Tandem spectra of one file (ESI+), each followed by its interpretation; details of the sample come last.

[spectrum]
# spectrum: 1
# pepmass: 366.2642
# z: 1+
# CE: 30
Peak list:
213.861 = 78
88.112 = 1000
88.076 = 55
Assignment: Tentative composition C21H36NO4+. Estimated probability 0.82. Observed at 8.9 min.
Peak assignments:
- 88.112: C5H14N+
- 88.076: C4H10NO+

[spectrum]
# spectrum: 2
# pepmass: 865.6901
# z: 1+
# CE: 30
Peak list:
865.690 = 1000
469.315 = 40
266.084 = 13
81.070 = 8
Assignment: [M+Na]+ of C53H94O7; probably CCCCCCCCCCCCCCCCCC(=O)OCC1OC(OC2CCC3(C)C(=CCC4C3CCC3(C)C(C(C)CCC(CC)C(C)C)CCC43)C2)C(O)C(O)C1O or a near isomer. Likely class: Steroids and steroid derivatives. Another ion of the same compound would help confirm this. Estimated probability 0.85. Observed at 8.9 min.
Peak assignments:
- 865.690: precursor
- 81.070: C6H9+

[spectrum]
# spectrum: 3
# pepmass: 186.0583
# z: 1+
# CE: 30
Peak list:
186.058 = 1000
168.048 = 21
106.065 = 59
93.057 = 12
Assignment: Tentative composition C8H12NO2S+. The call may need more than this one scan. Estimated probability 0.82. Observed at 8.9 min.
Peak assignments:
- 186.058: precursor
- 168.048: C8H10NOS+ (loss of H2O)
- 106.065: C7H8N+ (loss of CH4O2S)
- 93.057: C6H7N+•

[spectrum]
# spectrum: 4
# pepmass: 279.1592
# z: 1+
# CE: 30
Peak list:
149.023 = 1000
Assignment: [M+H]+ of C16H22O4; a weak lead is Dibutyl phthalate, CCCCOC(=O)c1ccccc1C(=O)OCCCC or something close to it. Likely class: Benzene and substituted derivatives. Estimated probability 0.52. Observed at 8.9 min.
Peak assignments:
- 149.023: C8H5O3+ (loss of C8H18O)
Candidates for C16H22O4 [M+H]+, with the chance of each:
- Dibutyl phthalate, CCCCOC(=O)c1ccccc1C(=O)OCCCC (0.47)
- Diisobutyl phthalate, CC(C)COC(=O)c1ccccc1C(=O)OCC(C)C (0.06)
- Octyl hydrogen phthalate, CCCCCCCCOC(=O)c1ccccc1C(=O)O (0.05)
- none of these (0.42)

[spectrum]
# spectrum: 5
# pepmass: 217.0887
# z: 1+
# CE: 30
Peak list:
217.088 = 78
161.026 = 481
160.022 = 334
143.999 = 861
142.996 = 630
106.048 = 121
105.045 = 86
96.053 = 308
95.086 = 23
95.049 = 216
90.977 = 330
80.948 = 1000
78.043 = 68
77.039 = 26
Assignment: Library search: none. Formula: undetermined. Mass differences fit C4H8 to 161.026. Low-mass fragments fit 95.049 C6H7O+. Observed at 8.9 min.

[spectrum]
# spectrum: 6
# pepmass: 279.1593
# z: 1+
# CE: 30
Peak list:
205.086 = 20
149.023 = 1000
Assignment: [M+H]+ of C16H22O4; a weak lead is Dibutyl phthalate, CCCCOC(=O)c1ccccc1C(=O)OCCCC or something close to it. Likely class: Benzene and substituted derivatives. Estimated probability 0.62. Observed at 8.9 min.
Peak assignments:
- 149.023: C8H5O3+ (loss of C8H18O)
Candidates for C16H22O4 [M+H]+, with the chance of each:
- Dibutyl phthalate, CCCCOC(=O)c1ccccc1C(=O)OCCCC (0.48)
- Diisobutyl phthalate, CC(C)COC(=O)c1ccccc1C(=O)OCC(C)C (0.07)
- Octyl hydrogen phthalate, CCCCCCCCOC(=O)c1ccccc1C(=O)O (0.06)
- none of these (0.39)

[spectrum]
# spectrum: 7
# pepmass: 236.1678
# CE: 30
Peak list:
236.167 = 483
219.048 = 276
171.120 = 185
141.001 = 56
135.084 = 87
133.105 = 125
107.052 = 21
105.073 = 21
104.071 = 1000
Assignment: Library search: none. Tentative formulas, best first: C11H26NO2S+ (score 0.26, explains 60%). Low-mass fragments fit 104.071 C4H10NO2+. Observed at 8.9 min.

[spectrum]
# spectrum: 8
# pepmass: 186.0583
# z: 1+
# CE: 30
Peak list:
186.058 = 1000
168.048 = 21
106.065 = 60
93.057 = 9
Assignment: Tentative composition C8H12NO2S+. The call may need more than this one scan. Estimated probability 0.73. Observed at 8.9 min.
Peak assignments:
- 186.058: precursor
- 168.048: C8H10NOS+ (loss of H2O)
- 106.065: C7H8N+ (loss of CH4O2S)
- 93.057: C6H7N+•

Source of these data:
Organism or sample type: Arabidopsis thaliana
Acquired on: Thermo Q Exactive HF hybrid Orbitrap
Material: plant tissue
Method: lipidomics, CSH C18, positive mode
Project: Arabidopsis Nit1 knockout metabolomics
